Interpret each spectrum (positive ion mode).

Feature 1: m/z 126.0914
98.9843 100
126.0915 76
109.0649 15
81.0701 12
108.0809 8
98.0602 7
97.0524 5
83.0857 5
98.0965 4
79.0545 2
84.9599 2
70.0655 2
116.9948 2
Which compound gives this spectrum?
The ion is C7H12NO+. RT 514 s.

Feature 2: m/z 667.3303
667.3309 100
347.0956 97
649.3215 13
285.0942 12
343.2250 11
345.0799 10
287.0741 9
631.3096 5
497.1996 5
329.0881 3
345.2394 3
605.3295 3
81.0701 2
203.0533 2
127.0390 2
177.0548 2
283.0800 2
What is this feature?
Best ion formula, uncertain: C32H52NaO13+. Estimated probability 0.83. RT 562 s.
Annotated peaks: 285.0942 C11H18NaO7+ | 287.0741 C10H16NaO8+ | 343.2250 C20H32NaO3+ | 345.0799 C12H18NaO10+ | 347.0956 C12H20NaO10+ | 497.1996 C22H34NaO11+ (loss of C10H18O2) | 649.3215 C32H50NaO12+ (loss of H2O) | 667.3309 precursor

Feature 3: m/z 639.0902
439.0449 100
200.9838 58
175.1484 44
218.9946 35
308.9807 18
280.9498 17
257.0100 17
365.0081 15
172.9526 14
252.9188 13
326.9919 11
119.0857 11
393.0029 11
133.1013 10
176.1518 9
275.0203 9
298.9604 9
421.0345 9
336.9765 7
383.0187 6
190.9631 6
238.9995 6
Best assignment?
By mass alone: 133.1013 C10H13+, 119.0857 C9H11+. RT 518 s.

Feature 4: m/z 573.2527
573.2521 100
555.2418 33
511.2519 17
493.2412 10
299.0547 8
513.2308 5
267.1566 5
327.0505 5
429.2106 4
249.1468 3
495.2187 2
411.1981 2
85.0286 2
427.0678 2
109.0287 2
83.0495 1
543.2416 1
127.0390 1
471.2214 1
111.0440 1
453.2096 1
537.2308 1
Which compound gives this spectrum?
Best ion formula, uncertain: C25H42NaO13+. Estimated probability 0.80. RT 530 s.
Annotated peaks: 83.0495 C5H7O+ | 85.0286 C4H5O2+ | 109.0287 C6H5O2+ | 127.0390 C6H7O3+ | 249.1468 C13H22NaO3+ | 267.1566 C13H24NaO4+ | 299.0547 C16H11O6+ | 411.1981 C19H32NaO8+ (loss of C6H10O5) | 493.2412 C24H38NaO9+ (loss of CH4O4) | 495.2187 C23H36NaO10+ (loss of C2H6O3) | 511.2519 C24H40NaO10+ (loss of CH2O3) | 513.2308 C23H38NaO11+ (loss of C2H4O2) | 543.2416 C24H40NaO12+ (loss of CH2O) | 555.2418 C25H40NaO12+ (loss of H2O) | 573.2521 precursor

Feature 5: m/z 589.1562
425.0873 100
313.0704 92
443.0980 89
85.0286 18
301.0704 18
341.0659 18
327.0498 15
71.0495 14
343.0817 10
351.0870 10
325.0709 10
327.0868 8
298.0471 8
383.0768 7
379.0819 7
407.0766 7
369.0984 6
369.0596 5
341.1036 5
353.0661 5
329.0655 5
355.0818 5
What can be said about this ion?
Ion C28H29O14+, likely [M+H]+ of C28H28O14; structure open. Likely class: Flavonoids. Estimated probability 0.76. RT 554 s.
Annotated peaks: 71.0495 C4H7O+ | 85.0286 C4H5O2+ | 301.0704 C16H13O6+ | 313.0704 C17H13O6+ | 325.0709 C18H13O6+ | 327.0498 C17H11O7+ | 327.0868 C18H15O6+ | 329.0655 C17H13O7+ | 341.0659 C18H13O7+ | 341.1036 C19H17O6+ | 343.0817 C18H15O7+ | 351.0870 C20H15O6+ | 353.0661 C19H13O7+ | 355.0818 C19H15O7+ | 369.0596 C19H13O8+ | 369.0984 C20H17O7+ | 379.0819 C21H15O7+ | 383.0768 C20H15O8+ | 407.0766 C22H15O8+ (loss of C6H14O6) | 425.0873 C22H17O9+ (loss of C6H12O5) | 443.0980 C22H19O10+ (loss of C6H10O4)

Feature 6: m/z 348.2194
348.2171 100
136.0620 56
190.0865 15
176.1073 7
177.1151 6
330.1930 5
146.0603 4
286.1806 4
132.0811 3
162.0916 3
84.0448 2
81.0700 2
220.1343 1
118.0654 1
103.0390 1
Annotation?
By mass alone: 136.0620 C5H6N5+, 132.0811 C9H10N+. Possible markers: 136.0620 (protonated adenine). RT 512 s.

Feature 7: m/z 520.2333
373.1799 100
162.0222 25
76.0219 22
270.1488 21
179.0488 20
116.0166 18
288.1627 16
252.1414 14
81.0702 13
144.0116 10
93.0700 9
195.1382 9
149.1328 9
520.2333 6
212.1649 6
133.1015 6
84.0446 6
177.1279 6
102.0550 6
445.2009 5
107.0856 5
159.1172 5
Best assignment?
Ion C22H38N3O9S+, likely [M+H]+ of C22H37N3O9S; structure open. Likely class: Carboxylic acids and derivatives. Estimated probability 0.90. RT 543 s.
Annotated peaks: 76.0219 C2H6NS+ | 81.0702 C6H9+ | 84.0446 C4H6NO+ | 93.0700 C7H9+ | 102.0550 C4H8NO2+ | 107.0856 C8H11+ | 116.0166 C4H6NOS+ | 133.1015 C10H13+ | 144.0116 C5H6NO2S+ | 149.1328 C11H17+ | 159.1172 C12H15+ | 162.0222 C5H8NO3S+ | 177.1279 C12H17O+ | 195.1382 C12H19O2+ | 212.1649 C12H22NO2+ | 252.1414 C14H22NOS+ | 288.1627 C14H26NO3S+ | 373.1799 C17H29N2O5S+ (loss of C5H9NO4) | 445.2009 C20H33N2O7S+ (loss of C2H5NO2) | 520.2333 precursor

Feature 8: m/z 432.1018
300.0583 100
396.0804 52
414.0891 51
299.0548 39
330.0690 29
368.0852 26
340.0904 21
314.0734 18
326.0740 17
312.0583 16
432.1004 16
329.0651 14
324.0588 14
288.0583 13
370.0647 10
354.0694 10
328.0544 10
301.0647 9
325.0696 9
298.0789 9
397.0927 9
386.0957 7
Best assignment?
Neutral losses: 2 H2O to 396.0804, CH2O2 + H2O to 368.0852. RT 544 s.

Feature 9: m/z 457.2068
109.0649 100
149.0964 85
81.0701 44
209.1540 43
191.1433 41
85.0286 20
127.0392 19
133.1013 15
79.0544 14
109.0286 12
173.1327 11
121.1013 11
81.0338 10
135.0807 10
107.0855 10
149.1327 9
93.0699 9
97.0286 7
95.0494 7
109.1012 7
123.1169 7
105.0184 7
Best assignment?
Ion C22H33O10+, likely [M+H]+ of C22H32O10; structure open. Estimated probability 0.89. RT 540 s.
Candidates for C22H32O10 [M+H]+, with the chance of each: 0.08 CC1=CC(=O)CC(C)(C)C1C=CC(C)OC1OC(COC(=O)CC(=O)O)C(O)C(O)C1O (in silico) | 0.04 CC(=O)C=CC1=C(C)CC(OC2OC(COC(=O)CC(=O)O)C(O)C(O)C2O)CC1(C)C (in silico) | 0.88 not listed
Annotated peaks: 79.0544 C6H7+ | 81.0338 C5H5O+ | 81.0701 C6H9+ | 85.0286 C4H5O2+ | 93.0699 C7H9+ | 95.0494 C6H7O+ | 97.0286 C5H5O2+ | 105.0184 C3H5O4+ | 107.0855 C8H11+ | 109.0286 C6H5O2+ | 109.0649 C7H9O+ | 109.1012 C8H13+ | 121.1013 C9H13+ | 123.1169 C9H15+ | 127.0392 C6H7O3+ | 133.1013 C10H13+ | 135.0807 C9H11O+ | 149.0964 C10H13O+ | 149.1327 C11H17+ | 173.1327 C13H17+ | 191.1433 C13H19O+ | 209.1540 C13H21O2+

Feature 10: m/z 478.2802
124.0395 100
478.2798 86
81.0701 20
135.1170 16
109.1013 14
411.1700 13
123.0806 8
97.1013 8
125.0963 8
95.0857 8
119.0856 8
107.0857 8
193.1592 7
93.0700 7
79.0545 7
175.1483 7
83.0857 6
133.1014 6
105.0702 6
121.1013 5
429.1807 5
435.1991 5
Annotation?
Ranked ion formulas (unconfirmed): C26H40NO7+, score 0.68. Under C26H40NO7+: fragment formulas: 193.1592 C13H21O+, 175.1483 C13H19+, 135.1170 C10H15+, 133.1014 C10H13+, 125.0963 C8H13O+, 124.0395 C6H6NO2+, 123.0806 C8H11O+, 121.1013 C9H13+, 119.0856 C9H11+, 109.1013 C8H13+, 107.0857 C8H11+, 105.0702 C8H9+, 97.1013 C7H13+, 95.0857 C7H11+, 93.0700 C7H9+, 83.0857 C6H11+, 81.0701 C6H9+, 79.0545 C6H7+. RT 576 s.

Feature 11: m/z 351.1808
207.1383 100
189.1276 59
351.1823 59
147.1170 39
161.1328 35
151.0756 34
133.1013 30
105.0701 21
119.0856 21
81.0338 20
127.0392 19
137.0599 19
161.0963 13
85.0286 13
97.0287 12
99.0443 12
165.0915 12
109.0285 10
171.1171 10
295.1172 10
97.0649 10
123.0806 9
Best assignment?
Best ion formula, uncertain: C19H27O6+. Estimated probability 0.63. RT 470 s.
Annotated peaks: 81.0338 C5H5O+ | 85.0286 C4H5O2+ | 97.0287 C5H5O2+ | 97.0649 C6H9O+ | 99.0443 C5H7O2+ | 105.0701 C8H9+ | 109.0285 C6H5O2+ | 119.0856 C9H11+ | 123.0806 C8H11O+ | 127.0392 C6H7O3+ | 133.1013 C10H13+ | 137.0599 C8H9O2+ | 147.1170 C11H15+ | 151.0756 C9H11O2+ | 161.0963 C11H13O+ (loss of C8H14O5) | 161.1328 C12H17+ (loss of C7H10O6) | 165.0915 C10H13O2+ (loss of C9H14O4) | 171.1171 C13H15+ (loss of C6H12O6) | 189.1276 C13H17O+ (loss of C6H10O5) | 207.1383 C13H19O2+ (loss of C6H8O4) | 295.1172 C15H19O6+ (loss of C4H8) | 351.1823 precursor

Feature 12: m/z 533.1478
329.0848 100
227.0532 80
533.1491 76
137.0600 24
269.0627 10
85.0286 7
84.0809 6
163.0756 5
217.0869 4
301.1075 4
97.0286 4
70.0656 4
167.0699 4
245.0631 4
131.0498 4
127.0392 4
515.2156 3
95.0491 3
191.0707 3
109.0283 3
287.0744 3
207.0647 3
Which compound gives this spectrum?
Ion C20H30NaO15+, likely [M+Na]+ of C20H30O15; structure open. Likely class: Carboxylic acids and derivatives. Estimated probability 0.80. RT 507 s.
Candidates for C20H30O15 [M+Na]+, with the chance of each: 0.10 CC(=O)OCC1OC(OC2(COC(C)=O)OC(CO)C(O)C2O)C(OC(C)=O)C(O)C1OC(C)=O | 0.10 CC(=O)OCC1OC(OC2(COC(C)=O)OC(CO)C(O)C2O)C(OC(C)=O)C(OC(C)=O)C1O | 0.80 not listed
Annotated peaks: 85.0286 C4H5O2+ | 97.0286 C5H5O2+ | 137.0600 C8H9O2+ | 163.0756 C10H11O2+ | 217.0869 C13H13O3+ | 227.0532 C8H12NaO6+ | 269.0627 C10H14NaO7+ | 301.1075 C17H17O5+ | 329.0848 C12H18NaO9+ | 533.1491 precursor

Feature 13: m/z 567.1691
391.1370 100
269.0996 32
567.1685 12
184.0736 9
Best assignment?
Best ion formula, uncertain: C24H32NaO14+. Estimated probability 0.82. RT 583 s.
Annotated peaks: 269.0996 C11H18NaO6+ | 391.1370 C18H24NaO8+ (loss of C6H8O6) | 567.1685 precursor

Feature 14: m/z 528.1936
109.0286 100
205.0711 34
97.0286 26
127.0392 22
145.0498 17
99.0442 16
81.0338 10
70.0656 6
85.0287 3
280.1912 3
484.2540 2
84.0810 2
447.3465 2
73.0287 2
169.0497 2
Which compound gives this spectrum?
[M+NH4]+ of C20H30O15; a weak lead is CC(=O)OCC1OC(OC2(COC(C)=O)OC(CO)C(O)C2O)C(OC(C)=O)C(OC(C)=O)C1O or something close to it. Likely class: Carboxylic acids and derivatives. Estimated probability 0.51. RT 494 s.
Candidates for C20H30O15 [M+NH4]+, with the chance of each: 0.22 CC(=O)OCC1OC(OC2(COC(C)=O)OC(CO)C(O)C2O)C(OC(C)=O)C(OC(C)=O)C1O | 0.05 CC(=O)OC1C(OC2(CO)OC(CO)C(OC(C)=O)C2OC(C)=O)OC(CO)C(O)C1OC(C)=O | 0.04 CC(=O)OCC1OC(OC2OC(COC(C)=O)C(OC(C)=O)C(OC(C)=O)C2O)C(O)C(O)C1O | 0.69 not listed
Annotated peaks: 81.0338 C5H5O+ | 97.0286 C5H5O2+ | 99.0442 C5H7O2+ | 109.0286 C6H5O2+ | 127.0392 C6H7O3+ | 145.0498 C6H9O4+ | 205.0711 C8H13O6+

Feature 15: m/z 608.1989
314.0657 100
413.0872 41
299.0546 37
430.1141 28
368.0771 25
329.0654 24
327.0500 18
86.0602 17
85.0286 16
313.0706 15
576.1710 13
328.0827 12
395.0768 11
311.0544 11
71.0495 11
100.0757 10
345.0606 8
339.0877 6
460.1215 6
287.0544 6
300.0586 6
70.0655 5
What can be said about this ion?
Ion C28H34NO14+, likely [M+H]+ of C28H33NO14; structure open. This scan alone may not settle the call. Estimated probability 0.86. RT 479 s.
Annotated peaks: 70.0655 C4H8N+ | 71.0495 C4H7O+ | 85.0286 C4H5O2+ | 86.0602 C4H8NO+ | 100.0757 C5H10NO+ | 287.0544 C15H11O6+ | 299.0546 C16H11O6+ | 311.0544 C17H11O6+ | 313.0706 C17H13O6+ | 314.0657 C16H12NO6+ | 327.0500 C17H11O7+ | 328.0827 C17H14NO6+ | 329.0654 C17H13O7+ | 339.0877 C19H15O6+ | 345.0606 C17H13O8+ | 368.0771 C19H14NO7+ | 413.0872 C21H17O9+ (loss of C7H17NO5) | 430.1141 C21H20NO9+ (loss of C7H14O5) | 576.1710 C27H30NO13+ (loss of CH4O)

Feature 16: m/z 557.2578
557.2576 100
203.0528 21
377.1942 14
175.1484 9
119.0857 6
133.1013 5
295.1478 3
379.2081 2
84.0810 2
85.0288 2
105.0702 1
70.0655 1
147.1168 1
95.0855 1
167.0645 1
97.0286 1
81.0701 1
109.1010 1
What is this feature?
Neutral losses: C6H12O6 to 377.1942. By mass alone: 133.1013 C10H13+, 119.0857 C9H11+, 105.0702 C8H9+, 85.0288 C4H5O2+, 84.0810 C5H10N+. RT 488 s.

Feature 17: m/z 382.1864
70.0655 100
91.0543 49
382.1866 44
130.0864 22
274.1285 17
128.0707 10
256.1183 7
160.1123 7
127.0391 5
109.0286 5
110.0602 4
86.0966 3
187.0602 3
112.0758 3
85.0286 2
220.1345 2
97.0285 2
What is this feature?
Ion C19H28NO7+, likely [M+H]+ of C19H27NO7; structure open. Estimated probability 0.85. RT 467 s.
Candidates for C19H27NO7 [M+H]+, with the chance of each: 0.14 O=C(CC1CCCN1)OCC1OC(OCc2ccccc2)C(O)C(O)C1O (in silico) | 0.86 not listed
Annotated peaks: 70.0655 C4H8N+ | 91.0543 C7H7+ | 109.0286 C6H5O2+ | 127.0391 C6H7O3+ | 128.0707 C6H10NO2+ | 130.0864 C6H12NO2+ | 160.1123 C11H14N+ | 256.1183 C12H18NO5+ (loss of C7H10O2) | 274.1285 C12H20NO6+ (loss of C7H8O) | 382.1866 precursor

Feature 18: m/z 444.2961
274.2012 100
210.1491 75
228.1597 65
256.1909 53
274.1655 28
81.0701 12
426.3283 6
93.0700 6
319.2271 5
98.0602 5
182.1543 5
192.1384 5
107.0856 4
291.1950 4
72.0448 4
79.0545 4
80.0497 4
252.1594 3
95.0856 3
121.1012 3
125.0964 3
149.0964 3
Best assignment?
Ion C23H42NO7+, likely [M+H]+ of C23H41NO7; structure open. This scan alone may not settle the call. Estimated probability 0.70. RT 567 s.
Annotated peaks: 72.0448 C3H6NO+ | 81.0701 C6H9+ | 93.0700 C7H9+ | 98.0602 C5H8NO+ | 107.0856 C8H11+ | 182.1543 C11H20NO+ | 192.1384 C12H18NO+ | 210.1491 C12H20NO2+ | 228.1597 C12H22NO3+ | 256.1909 C14H26NO3+ (loss of C9H16O4) | 274.1655 C13H24NO5+ (loss of C10H18O2) | 274.2012 C14H28NO4+ (loss of C9H14O3) | 319.2271 C20H31O3+ (loss of C3H11NO4)

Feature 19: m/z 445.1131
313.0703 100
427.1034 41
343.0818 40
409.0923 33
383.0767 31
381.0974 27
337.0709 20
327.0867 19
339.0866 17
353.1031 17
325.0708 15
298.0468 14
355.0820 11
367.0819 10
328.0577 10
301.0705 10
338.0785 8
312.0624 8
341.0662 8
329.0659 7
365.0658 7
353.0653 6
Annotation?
Ion C22H21O10+, likely [M+H]+ of C22H20O10; structure open. Likely class: Flavonoids. Estimated probability 0.74. RT 539 s.
Annotated peaks: 298.0468 C16H10O6+• | 301.0705 C16H13O6+ (loss of C6H8O4) | 313.0703 C17H13O6+ (loss of C5H8O4) | 325.0708 C18H13O6+ (loss of C4H8O4) | 327.0867 C18H15O6+ (loss of C4H6O4) | 329.0659 C17H13O7+ (loss of C5H8O3) | 337.0709 C19H13O6+ (loss of C3H8O4) | 339.0866 C19H15O6+ (loss of C3H6O4) | 341.0662 C18H13O7+ (loss of C4H8O3) | 343.0818 C18H15O7+ (loss of C4H6O3) | 353.0653 C19H13O7+ (loss of C3H8O3) | 353.1031 C20H17O6+ (loss of C2H4O4) | 355.0820 C19H15O7+ (loss of C3H6O3) | 365.0658 C20H13O7+ (loss of C2H8O3) | 367.0819 C20H15O7+ (loss of C2H6O3) | 381.0974 C21H17O7+ (loss of CH2O2 + H2O) | 383.0767 C20H15O8+ (loss of C2H6O2) | 409.0923 C22H17O8+ (loss of 2 H2O) | 427.1034 C22H19O9+ (loss of H2O)

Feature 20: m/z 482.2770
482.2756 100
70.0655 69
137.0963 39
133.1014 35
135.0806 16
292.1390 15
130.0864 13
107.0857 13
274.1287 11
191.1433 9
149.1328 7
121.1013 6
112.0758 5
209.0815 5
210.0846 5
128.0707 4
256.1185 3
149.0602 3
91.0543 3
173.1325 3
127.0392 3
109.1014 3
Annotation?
Best ion formula, uncertain: C25H40NO8+. Estimated probability 0.63. RT 490 s.
Annotated peaks: 70.0655 C4H8N+ | 91.0543 C7H7+ | 107.0857 C8H11+ | 109.1014 C8H13+ | 112.0758 C6H10NO+ | 121.1013 C9H13+ | 127.0392 C6H7O3+ | 128.0707 C6H10NO2+ | 130.0864 C6H12NO2+ | 133.1014 C10H13+ | 135.0806 C9H11O+ | 137.0963 C9H13O+ | 149.0602 C9H9O2+ | 149.1328 C11H17+ | 173.1325 C13H17+ | 191.1433 C13H19O+ | 209.0815 C11H13O4+ | 256.1185 C12H18NO5+ | 274.1287 C12H20NO6+ | 292.1390 C12H22NO7+ (loss of C13H18O) | 482.2756 precursor

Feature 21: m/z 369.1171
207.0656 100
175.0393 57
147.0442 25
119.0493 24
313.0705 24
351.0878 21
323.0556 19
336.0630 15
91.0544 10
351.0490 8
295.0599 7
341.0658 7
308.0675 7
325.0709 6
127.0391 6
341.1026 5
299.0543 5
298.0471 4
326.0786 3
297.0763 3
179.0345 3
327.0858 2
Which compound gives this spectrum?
Best ion formula, uncertain: C17H21O9+. This scan alone may not settle the call. Estimated probability 0.78. RT 526 s.
Candidates for C17H22O10 [M+H-H2O]+, with the chance of each: 0.11 COc1cc(C=CC(=O)OCC2OC(O)C(O)C(O)C2O)cc(OC)c1O | 0.10 Sinapoylhexoside, COc1cc(C=CC(=O)OC2OC(CO)C(O)C(O)C2O)cc(OC)c1O | 0.04 COc1cc(C=CC(=O)OCC(O)C(O)C(O)C(O)C=O)cc(OC)c1O | 0.75 not listed
Annotated peaks: 91.0544 C7H7+ | 119.0493 C8H7O+ | 127.0391 C6H7O3+ | 147.0442 C9H7O2+ | 175.0393 C10H7O3+ (loss of C7H14O6) | 207.0656 C11H11O4+ (loss of C6H10O5) | 299.0543 C16H11O6+ (loss of CH10O3)

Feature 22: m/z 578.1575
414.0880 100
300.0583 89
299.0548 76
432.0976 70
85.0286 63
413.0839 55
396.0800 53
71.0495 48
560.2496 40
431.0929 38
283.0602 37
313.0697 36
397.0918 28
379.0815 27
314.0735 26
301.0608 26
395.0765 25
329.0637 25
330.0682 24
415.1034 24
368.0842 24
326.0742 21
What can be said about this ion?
By mass alone: 85.0286 C4H5O2+, 71.0495 C4H7O+. RT 540 s.

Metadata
Source given for the study: Solanum lycopersicum
Instrument: Q Exactive
Extract: methanol-water (1:1)
Method: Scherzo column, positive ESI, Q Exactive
Dataset: Tomato Endophyte Positive Mode
Accession: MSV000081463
